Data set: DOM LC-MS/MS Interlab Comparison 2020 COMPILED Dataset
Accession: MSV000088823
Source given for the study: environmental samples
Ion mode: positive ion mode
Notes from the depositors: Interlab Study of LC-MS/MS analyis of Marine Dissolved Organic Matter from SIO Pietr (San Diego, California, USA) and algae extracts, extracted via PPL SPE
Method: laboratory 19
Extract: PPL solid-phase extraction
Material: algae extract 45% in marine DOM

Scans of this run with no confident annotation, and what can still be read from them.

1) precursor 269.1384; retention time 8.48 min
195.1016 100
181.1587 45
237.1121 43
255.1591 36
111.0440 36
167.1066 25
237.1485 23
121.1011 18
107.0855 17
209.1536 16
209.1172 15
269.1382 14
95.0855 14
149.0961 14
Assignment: C14H21O5+; most likely C14H20O5 as [M+H]+. No structure assigned.
Peak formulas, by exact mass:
- 95.0855: C7H11+
- 107.0855: C8H11+
- 111.0440: C6H7O2+
- 149.0961: C10H13O+
- 167.1066: C10H15O2+
- 181.1587: C12H21O+ (C2O4 lost)
- 195.1016: C11H15O3+ (C3H6O2 lost)
- 209.1172: C12H17O3+ (C2H4O2 lost)
- 237.1121: C13H17O4+ (CH4O lost)
- 269.1382: C14H21O5+ precursor

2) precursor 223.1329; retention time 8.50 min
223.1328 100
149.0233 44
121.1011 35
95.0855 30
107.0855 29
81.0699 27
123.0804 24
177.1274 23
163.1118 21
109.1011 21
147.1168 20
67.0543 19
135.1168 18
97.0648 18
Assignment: Ion formula C13H19O3+; adduct and structure open.
Peak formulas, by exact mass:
- 67.0543: C5H7+
- 81.0699: C6H9+
- 95.0855: C7H11+
- 97.0648: C6H9O+
- 107.0855: C8H11+
- 109.1011: C8H13+
- 135.1168: C10H15+ (C3H4O3 lost)
- 147.1168: C11H15+ (C2H4O3 lost)
- 163.1118: C11H15O+ (C2H4O2 lost)
- 177.1274: C12H17O+ (CH2O2 lost)
- 223.1328: C13H19O3+ precursor

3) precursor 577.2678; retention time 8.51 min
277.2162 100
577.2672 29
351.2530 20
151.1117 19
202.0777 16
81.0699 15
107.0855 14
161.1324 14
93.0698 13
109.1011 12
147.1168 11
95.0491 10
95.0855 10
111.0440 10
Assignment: Candidate ion formulas, none certain: C27H45O11S+, score 0.72. Top candidate: [M+H]+ of C27H44O11S. Under C27H45O11S+: main product ions: 351.2530 C21H35O4+, 277.2162 C18H29O2+, 161.1324 C12H17+, 151.1117 C10H15O+, 147.1168 C11H15+, 111.0440 C6H7O2+, 109.1011 C8H13+, 107.0855 C8H11+, 95.0855 C7H11+, 95.0491 C6H7O+, 93.0698 C7H9+, 81.0699 C6H9+.

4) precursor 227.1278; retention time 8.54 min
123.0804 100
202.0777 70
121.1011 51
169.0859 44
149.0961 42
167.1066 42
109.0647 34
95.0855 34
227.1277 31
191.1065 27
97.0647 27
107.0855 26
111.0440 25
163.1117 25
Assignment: C12H19O4+; most likely C12H18O4 as [M+H]+. No structure assigned.
Peak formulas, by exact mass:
- 95.0855: C7H11+
- 97.0647: C6H9O+
- 107.0855: C8H11+
- 109.0647: C7H9O+
- 111.0440: C6H7O2+
- 149.0961: C10H13O+ (C2H6O3 lost)
- 163.1117: C11H15O+ (CH2O2 + H2O lost)
- 167.1066: C10H15O2+ (C2H4O2 lost)
- 169.0859: C9H13O3+ (C3H6O lost)
- 191.1065: C12H15O2+ (2 H2O lost)
- 227.1277: C12H19O4+ precursor

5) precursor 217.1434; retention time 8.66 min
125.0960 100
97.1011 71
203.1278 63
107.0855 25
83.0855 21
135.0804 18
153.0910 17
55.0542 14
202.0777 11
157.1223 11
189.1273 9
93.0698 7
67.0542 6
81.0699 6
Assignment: Tentatively Dimethyl azelate, COC(=O)CCCCCCCC(=O)OC (C11H20O4, [M+H]+). Likely class: Fatty Acyls.
Peak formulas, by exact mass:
- 55.0542: C4H7+
- 67.0542: C5H7+
- 81.0699: C6H9+
- 83.0855: C6H11+
- 93.0698: C7H9+
- 97.1011: C7H13+
- 107.0855: C8H11+
- 125.0960: C8H13O+ (C3H8O3 lost)
- 135.0804: C9H11O+ (C2H10O3 lost)
- 153.0910: C9H13O2+ (C2H8O2 lost)
- 157.1223: C9H17O2+ (C2H4O2 lost)
- 203.1278: C10H19O4+ (CH2 lost)
Chance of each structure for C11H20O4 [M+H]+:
- Dimethyl azelate, COC(=O)CCCCCCCC(=O)OC 70%
- 10-Methoxy-10-oxodecanoic acid, COC(=O)CCCCCCCCC(=O)O 4%
- other 26%

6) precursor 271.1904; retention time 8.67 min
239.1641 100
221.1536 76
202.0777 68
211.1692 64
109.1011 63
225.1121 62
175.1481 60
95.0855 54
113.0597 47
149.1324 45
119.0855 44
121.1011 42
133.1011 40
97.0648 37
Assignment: C15H27O4+; most likely C15H26O4 as [M+H]+. No structure assigned.
Peak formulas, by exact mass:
- 95.0855: C7H11+
- 97.0648: C6H9O+
- 109.1011: C8H13+
- 113.0597: C6H9O2+
- 119.0855: C9H11+
- 133.1011: C10H13+
- 149.1324: C11H17+
- 175.1481: C13H19+ (C2H8O4 lost)
- 211.1692: C13H23O2+ (C2H4O2 lost)
- 221.1536: C14H21O2+ (CH6O2 lost)
- 239.1641: C14H23O3+ (CH4O lost)

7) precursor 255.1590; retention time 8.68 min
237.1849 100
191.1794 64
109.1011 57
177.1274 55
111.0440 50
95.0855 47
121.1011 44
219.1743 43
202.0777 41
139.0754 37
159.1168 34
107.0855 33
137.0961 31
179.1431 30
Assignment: C14H23O4+; most likely C14H22O4 as [M+H]+. No structure assigned.
Peak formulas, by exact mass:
- 95.0855: C7H11+
- 107.0855: C8H11+
- 109.1011: C8H13+
- 111.0440: C6H7O2+
- 139.0754: C8H11O2+
- 159.1168: C12H15+ (C2H8O4 lost)
- 177.1274: C12H17O+ (C2H6O3 lost)
- 179.1431: C12H19O+ (C2H4O3 lost)

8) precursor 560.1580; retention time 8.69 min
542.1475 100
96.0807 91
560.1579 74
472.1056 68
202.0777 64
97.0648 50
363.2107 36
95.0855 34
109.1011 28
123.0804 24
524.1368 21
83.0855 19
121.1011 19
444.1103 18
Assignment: Precursor loses H2O to 542.1475, 2 H2O to 524.1368. By mass alone: 109.1011 C8H13+, 97.0648 C6H9O+, 96.0807 C6H10N+, 95.0855 C7H11+, 83.0855 C6H11+. Candidate ion formulas, none certain: C27H30NO10S+, score 0.28; C30H27ClN3O6+, score 0.13.
